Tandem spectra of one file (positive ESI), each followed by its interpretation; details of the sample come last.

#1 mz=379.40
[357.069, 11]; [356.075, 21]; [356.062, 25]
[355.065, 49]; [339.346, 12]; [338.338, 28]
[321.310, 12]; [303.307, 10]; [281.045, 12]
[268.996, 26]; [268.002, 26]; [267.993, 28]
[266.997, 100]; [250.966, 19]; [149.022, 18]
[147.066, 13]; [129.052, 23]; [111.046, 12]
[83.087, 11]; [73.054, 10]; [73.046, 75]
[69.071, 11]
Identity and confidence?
Low-mass fragments fit 147.066 C6H11O4+. Elutes at 17.5 min.

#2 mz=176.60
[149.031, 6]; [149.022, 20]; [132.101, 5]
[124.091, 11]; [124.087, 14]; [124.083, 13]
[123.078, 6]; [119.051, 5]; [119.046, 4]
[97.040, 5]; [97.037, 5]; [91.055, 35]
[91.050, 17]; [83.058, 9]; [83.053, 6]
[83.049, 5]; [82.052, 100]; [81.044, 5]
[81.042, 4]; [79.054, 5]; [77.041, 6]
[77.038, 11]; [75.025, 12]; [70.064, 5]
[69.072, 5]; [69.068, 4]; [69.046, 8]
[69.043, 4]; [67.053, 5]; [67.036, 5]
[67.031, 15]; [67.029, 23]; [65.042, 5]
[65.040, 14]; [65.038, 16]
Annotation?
Not annotated. Elutes at 17.5 min.

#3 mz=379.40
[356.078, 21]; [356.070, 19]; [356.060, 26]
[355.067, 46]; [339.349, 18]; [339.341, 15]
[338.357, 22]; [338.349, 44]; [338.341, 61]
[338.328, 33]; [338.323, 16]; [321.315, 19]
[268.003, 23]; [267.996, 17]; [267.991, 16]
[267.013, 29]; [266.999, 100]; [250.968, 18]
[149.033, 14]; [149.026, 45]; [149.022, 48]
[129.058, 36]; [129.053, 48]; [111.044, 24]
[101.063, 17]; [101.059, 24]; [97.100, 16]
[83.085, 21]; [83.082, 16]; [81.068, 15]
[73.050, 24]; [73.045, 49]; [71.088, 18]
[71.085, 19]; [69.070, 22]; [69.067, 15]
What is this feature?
Low-mass fragments fit 111.044 C6H7O2+, 71.085 C5H11+, 69.070 C5H9+. Elutes at 17.5 min.

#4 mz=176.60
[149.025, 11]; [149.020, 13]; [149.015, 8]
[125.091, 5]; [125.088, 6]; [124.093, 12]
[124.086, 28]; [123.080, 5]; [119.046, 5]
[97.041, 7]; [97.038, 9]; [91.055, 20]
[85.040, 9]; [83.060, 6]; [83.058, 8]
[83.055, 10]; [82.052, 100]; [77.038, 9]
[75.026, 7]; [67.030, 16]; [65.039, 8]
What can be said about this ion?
Not annotated. Elutes at 17.6 min.

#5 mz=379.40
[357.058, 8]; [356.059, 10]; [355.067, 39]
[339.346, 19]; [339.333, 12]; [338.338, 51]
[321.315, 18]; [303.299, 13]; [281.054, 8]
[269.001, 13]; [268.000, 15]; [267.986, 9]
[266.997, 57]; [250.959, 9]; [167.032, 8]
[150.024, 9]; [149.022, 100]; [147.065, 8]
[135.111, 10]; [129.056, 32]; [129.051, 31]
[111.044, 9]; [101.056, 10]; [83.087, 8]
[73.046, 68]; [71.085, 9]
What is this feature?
Low-mass fragments fit 147.065 C6H11O4+, 111.044 C6H7O2+. Elutes at 17.6 min.

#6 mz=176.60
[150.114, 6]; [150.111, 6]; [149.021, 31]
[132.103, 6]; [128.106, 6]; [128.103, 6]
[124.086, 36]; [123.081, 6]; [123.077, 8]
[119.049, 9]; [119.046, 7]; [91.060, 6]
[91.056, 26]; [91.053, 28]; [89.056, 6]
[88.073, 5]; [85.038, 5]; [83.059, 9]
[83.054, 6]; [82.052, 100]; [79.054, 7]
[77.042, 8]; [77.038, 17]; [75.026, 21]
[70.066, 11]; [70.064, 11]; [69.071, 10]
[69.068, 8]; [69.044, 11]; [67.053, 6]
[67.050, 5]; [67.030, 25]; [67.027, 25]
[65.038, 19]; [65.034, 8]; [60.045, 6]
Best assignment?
Not annotated. Elutes at 17.6 min.

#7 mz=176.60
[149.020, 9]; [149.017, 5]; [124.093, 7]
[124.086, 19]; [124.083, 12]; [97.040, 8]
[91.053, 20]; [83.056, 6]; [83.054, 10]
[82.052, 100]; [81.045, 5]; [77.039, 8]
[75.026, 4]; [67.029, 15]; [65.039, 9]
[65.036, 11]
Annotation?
Unknown. Elutes at 17.6 min.

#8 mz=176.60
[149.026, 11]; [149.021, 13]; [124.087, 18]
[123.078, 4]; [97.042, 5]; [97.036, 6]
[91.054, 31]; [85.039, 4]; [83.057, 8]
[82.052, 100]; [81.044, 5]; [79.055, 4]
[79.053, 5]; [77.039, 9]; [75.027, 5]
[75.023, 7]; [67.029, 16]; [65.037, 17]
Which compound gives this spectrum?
No confident match or formula. Elutes at 17.6 min.

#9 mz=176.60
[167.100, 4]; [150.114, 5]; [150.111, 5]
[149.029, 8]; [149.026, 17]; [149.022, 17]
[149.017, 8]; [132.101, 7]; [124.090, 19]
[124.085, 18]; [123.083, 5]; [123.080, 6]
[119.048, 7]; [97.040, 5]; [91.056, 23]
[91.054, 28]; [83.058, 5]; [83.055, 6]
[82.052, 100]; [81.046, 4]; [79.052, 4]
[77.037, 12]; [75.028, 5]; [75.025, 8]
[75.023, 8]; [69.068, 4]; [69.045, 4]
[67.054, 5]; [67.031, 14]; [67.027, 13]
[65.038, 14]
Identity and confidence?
No annotation. Elutes at 17.6 min.

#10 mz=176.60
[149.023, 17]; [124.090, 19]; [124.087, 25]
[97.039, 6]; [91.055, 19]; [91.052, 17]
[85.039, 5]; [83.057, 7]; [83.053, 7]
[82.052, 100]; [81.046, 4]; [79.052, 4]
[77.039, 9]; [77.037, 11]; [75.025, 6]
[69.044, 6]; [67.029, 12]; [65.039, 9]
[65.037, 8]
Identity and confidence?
Unassigned. Elutes at 17.6 min.

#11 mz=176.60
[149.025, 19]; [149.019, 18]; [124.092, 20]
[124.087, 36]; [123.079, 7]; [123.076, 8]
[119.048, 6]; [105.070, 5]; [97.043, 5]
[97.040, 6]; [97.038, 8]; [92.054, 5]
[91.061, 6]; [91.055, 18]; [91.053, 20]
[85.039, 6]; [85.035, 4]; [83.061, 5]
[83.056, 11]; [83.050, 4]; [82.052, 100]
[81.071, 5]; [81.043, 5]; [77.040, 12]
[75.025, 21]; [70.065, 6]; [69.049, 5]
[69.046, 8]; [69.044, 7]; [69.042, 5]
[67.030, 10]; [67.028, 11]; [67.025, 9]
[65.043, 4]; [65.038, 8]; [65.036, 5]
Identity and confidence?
No annotation. Elutes at 17.6 min.

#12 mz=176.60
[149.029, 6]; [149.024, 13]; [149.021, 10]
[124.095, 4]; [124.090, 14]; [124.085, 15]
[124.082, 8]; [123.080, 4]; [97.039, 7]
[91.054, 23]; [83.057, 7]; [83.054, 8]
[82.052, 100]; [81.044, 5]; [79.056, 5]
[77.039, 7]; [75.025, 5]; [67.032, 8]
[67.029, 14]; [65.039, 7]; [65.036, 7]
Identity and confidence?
Unknown. Elutes at 17.7 min.

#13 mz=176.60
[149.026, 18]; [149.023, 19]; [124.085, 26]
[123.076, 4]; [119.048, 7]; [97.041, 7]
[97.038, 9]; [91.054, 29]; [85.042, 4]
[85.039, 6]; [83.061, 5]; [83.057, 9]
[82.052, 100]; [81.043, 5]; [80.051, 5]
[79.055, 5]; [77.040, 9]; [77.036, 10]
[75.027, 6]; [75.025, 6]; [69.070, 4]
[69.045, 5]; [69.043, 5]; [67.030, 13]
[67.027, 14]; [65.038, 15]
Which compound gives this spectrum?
Unknown. Elutes at 17.7 min.

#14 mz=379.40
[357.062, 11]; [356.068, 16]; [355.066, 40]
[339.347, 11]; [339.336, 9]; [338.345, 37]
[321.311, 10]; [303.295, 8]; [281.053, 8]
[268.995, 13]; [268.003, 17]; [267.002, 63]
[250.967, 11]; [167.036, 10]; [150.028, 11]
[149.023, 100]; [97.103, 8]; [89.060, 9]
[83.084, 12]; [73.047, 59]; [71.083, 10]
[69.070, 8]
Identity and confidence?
Low-mass fragments fit 89.060 C4H9O2+, 69.070 C5H9+. Elutes at 17.7 min.

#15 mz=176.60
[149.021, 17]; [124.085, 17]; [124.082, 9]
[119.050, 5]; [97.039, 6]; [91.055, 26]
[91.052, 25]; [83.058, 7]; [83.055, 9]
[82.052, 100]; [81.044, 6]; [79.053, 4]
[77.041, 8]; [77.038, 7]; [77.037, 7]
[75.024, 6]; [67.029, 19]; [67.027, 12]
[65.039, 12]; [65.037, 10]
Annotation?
Unassigned. Elutes at 17.7 min.

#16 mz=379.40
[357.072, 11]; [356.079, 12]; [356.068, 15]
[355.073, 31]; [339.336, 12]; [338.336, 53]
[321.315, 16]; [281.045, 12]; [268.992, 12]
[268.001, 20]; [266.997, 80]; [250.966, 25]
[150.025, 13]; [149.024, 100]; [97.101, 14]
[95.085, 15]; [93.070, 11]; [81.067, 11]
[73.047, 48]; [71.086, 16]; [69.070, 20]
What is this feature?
Low-mass fragments fit 97.101 C7H13+, 95.085 C7H11+, 93.070 C7H9+, 69.070 C5H9+. Elutes at 17.7 min.

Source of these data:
Sample: run type: blank; method: in-house method, reversed-phase LC-HRMS
Repository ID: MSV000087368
